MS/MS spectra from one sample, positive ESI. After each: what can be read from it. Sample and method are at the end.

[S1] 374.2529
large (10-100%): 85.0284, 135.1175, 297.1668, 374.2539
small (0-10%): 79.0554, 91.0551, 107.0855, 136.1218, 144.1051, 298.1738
Ion formula C19H36NO6+; adduct and structure open. A better scan would help confirm this. Retention time: 5.6 min. Collision energy 15.

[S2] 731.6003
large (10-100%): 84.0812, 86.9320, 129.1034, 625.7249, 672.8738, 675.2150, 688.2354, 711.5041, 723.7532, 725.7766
No annotation. The spectrum may be mixed. Retention time: 5.7 min. Collision energy 15.

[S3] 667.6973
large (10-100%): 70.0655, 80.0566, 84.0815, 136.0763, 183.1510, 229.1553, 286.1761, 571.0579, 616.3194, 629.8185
Unassigned. The spectrum may be mixed. Retention time: 5.7 min. Collision energy 15.

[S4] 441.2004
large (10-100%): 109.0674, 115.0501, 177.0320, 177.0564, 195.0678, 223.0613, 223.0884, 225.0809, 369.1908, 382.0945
Unassigned. Retention time: 5.8 min. Collision energy 15.

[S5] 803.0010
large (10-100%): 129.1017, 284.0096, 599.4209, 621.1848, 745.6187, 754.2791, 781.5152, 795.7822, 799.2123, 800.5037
No confident match or formula. The spectrum may be mixed. Retention time: 5.8 min. Collision energy 15.

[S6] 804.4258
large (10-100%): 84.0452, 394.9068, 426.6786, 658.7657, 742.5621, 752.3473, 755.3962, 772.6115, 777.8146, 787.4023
Losses from the precursor: NH3 to 787.4023. The spectrum may be mixed. Retention time: 6.0 min. Collision energy 15.

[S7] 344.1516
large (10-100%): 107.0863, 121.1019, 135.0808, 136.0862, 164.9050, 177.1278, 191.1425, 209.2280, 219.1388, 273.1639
Ion formula probably C16H26NO5S+. Confidence 0.55. Retention time: 6.0 min. Collision energy 15.
Assigned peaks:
  107.0863 = C8H11+
  121.1019 = C9H13+
  135.0808 = C9H11O+
  177.1278 = C12H17O+ (C4H9NO4S lost)
  219.1388 = C14H19O2+ (C2H7NO3S lost)

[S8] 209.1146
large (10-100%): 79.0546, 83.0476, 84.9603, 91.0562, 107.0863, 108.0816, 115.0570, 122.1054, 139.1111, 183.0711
Ion formula probably C10H18NaO3+. The call may need more than this one scan. Much of the strong signal is not assigned to this ion. Retention time: 6.0 min. Collision energy 15.

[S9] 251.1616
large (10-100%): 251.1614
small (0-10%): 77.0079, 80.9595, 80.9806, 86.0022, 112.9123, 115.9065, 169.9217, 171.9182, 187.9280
No confident match or formula. Retention time: 6.1 min. Collision energy 15.

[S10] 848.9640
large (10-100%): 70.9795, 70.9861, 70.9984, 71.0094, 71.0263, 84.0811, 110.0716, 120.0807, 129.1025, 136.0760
Not annotated. The spectrum may be mixed. Retention time: 6.2 min. Collision energy 15.

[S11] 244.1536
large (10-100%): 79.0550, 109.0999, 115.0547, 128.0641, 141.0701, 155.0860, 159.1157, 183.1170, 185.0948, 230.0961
Unknown. Retention time: 6.3 min. Collision energy 15.

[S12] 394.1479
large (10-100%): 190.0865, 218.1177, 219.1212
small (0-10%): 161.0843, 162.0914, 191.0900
C19H24NO8+; most likely C19H23NO8 as [M+H]+. No structure assigned. Confidence 0.85. Retention time: 6.4 min. Collision energy 15.
Assigned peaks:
  162.0914 = C10H12NO+
  190.0865 = C11H12NO2+
  218.1177 = C13H16NO2+ (C6H8O6 lost)

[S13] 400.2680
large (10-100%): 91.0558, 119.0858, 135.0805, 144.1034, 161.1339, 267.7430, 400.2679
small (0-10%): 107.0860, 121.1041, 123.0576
Ion formula probably C21H38NO6+. The call may need more than this one scan. Retention time: 6.5 min. Collision energy 15.

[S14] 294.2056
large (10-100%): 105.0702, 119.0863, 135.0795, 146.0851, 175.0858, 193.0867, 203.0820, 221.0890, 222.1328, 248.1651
C17H28NO3+; most likely C17H27NO3 as [M+H]+. No structure assigned. Retention time: 6.5 min. Collision energy 15.

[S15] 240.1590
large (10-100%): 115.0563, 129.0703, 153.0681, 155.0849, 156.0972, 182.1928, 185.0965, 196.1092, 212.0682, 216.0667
Ion formula probably C13H22NO3+. Much of the strong signal is not assigned to this ion. The spectrum may be mixed. Retention time: 6.6 min. Collision energy 15.

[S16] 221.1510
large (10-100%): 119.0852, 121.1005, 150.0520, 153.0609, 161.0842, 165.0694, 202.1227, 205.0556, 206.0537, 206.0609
No confident match or formula. Retention time: 6.8 min. Collision energy 15.

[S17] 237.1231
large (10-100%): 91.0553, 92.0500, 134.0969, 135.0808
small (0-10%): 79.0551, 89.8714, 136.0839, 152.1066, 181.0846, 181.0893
Ion formula probably C12H17N2O3+. Confidence 0.84. Retention time: 6.8 min. Collision energy 15.
Assigned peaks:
  79.0551 = C6H7+ (C6H10N2O3 lost)
  91.0553 = C7H7+ (C5H10N2O3 lost)
  92.0500 = C6H6N+ (C6H11NO3 lost)
  134.0969 = C9H12N+ (C3H5NO3 lost)
  135.0808 = C9H11O+ (C3H6N2O2 lost)
  152.1066 = C9H14NO+ (C3H3NO2 lost)
Structure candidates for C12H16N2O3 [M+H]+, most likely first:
  34% Hexobarbital, CN1C(=O)NC(=O)C(C)(C2=CCCCC2)C1=O
  12% Cyclobarbital, CCC1(C2=CCCCC2)C(=O)NC(=O)NC1=O
  54% something else

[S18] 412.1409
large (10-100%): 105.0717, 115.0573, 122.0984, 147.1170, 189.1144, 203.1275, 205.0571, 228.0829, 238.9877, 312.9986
No confident match or formula. Retention time: 6.8 min. Collision energy 15.

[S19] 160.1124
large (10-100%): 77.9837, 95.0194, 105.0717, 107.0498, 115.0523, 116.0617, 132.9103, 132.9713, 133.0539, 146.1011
Ion formula probably C11H14N+. A better scan would help confirm this. Much of the strong signal is not assigned to this ion. Retention time: 7.0 min. Collision energy 15.

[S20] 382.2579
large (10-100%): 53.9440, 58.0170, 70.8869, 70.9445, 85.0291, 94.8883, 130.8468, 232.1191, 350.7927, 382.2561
No confident match or formula. Retention time: 7.0 min. Collision energy 15.

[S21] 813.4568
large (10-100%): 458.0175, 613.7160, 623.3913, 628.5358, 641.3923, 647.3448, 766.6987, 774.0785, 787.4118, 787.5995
No confident match or formula. The spectrum may be mixed. Retention time: 7.0 min. Collision energy 15.

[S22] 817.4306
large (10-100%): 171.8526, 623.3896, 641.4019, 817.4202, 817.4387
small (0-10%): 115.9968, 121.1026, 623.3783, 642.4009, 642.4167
Ion formula probably C42H66NaO14+. Retention time: 7.1 min. Collision energy 15.

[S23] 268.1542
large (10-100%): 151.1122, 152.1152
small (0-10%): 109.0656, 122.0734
Ion formula probably C14H22NO4+. A better scan would help confirm this. Confidence 0.88. Retention time: 7.2 min. Collision energy 15.
Assigned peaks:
  109.0656 = C7H9O+ (C7H13NO3 lost)
  151.1122 = C10H15O+ (C4H7NO3 lost)

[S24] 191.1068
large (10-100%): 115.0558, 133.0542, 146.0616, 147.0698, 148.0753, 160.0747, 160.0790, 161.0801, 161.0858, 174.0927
Ion formula probably C12H15O2+. A better scan would help confirm this. Much of the strong signal is not assigned to this ion. Retention time: 7.3 min. Collision energy 15.

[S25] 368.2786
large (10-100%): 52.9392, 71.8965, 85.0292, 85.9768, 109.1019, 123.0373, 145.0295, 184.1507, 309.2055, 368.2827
Losses from the precursor: C3H9N to 309.2055. Retention time: 7.4 min. Collision energy 15.

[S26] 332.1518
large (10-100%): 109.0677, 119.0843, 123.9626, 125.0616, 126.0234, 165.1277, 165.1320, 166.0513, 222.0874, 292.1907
Unknown. Retention time: 7.5 min. Collision energy 15.

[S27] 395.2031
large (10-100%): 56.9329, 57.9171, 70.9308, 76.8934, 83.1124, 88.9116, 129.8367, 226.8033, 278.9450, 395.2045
Unassigned. Retention time: 7.6 min. Collision energy 15.

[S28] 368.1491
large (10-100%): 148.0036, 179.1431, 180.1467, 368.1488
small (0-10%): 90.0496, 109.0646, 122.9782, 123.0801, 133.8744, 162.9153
Ion formula probably C16H27NNaO5S+. Confidence 0.56. Retention time: 7.7 min. Collision energy 15.
Assigned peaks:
  109.0646 = C7H9O+
  123.0801 = C8H11O+
  179.1431 = C12H19O+ (C4H8NNaO4S lost)
  368.1488 = C16H27NNaO5S+ (precursor)
Structure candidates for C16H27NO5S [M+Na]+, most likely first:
  11% CCCCCc1oc(CCC(=O)NCCS(=O)(=O)O)c(C)c1C (in silico)
  89% something else

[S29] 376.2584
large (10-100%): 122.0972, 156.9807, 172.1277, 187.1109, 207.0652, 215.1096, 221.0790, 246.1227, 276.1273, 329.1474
Ion formula C21H34N3O3+; adduct and structure open. A better scan would help confirm this. Retention time: 7.8 min. Collision energy 15.

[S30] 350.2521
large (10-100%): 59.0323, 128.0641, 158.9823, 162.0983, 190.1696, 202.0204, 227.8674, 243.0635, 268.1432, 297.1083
Not annotated. Retention time: 7.8 min. Collision energy 15.

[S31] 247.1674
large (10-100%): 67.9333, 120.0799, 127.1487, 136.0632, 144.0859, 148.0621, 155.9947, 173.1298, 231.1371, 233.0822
No confident match or formula. Retention time: 7.9 min. Collision energy 15.

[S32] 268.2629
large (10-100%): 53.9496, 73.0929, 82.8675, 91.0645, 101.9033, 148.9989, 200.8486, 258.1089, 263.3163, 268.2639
Ion formula probably C17H34NO+. A better scan would help confirm this. Much of the strong signal is not assigned to this ion. Retention time: 8.0 min. Collision energy 15.

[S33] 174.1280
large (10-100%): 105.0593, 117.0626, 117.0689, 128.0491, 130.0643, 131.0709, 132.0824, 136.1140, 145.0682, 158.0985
Losses from the precursor: C3H6 to 132.0824. The spectrum may be mixed. Retention time: 8.0 min. Collision energy 15.

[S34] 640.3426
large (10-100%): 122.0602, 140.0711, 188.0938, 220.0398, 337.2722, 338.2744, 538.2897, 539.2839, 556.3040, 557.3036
Ion formula probably C29H55NO12P+. Confidence 0.53. Retention time: 8.3 min. Collision energy 15.
Assigned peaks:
  122.0602 = C7H8NO+
  140.0711 = C7H10NO2+
  188.0938 = C8H14NO4+
  556.3040 = C28H47NO8P+ (CH8O4 lost)
Structure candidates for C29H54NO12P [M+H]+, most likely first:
  15% Hexosyl LPE 18:2, CCCCCC=CCC=CCCCCCCCC(=O)OC(CO)COP(=O)(O)OCCNC1OC(CO)C(O)C(O)C1O
  8% CCCCCC=CCC=CCCCCCCCC(=O)OCC(O)COP(=O)(O)OCCNCC1(O)OCC(O)C(O)C1O
  7% CCCCCC=CCC=CCCCCCCCC(=O)OC(CO)COP(=O)(O)OCCNCC1(O)OCC(O)C(O)C1O
  70% something else

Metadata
MS platform: Waters SYNAPT G2-S
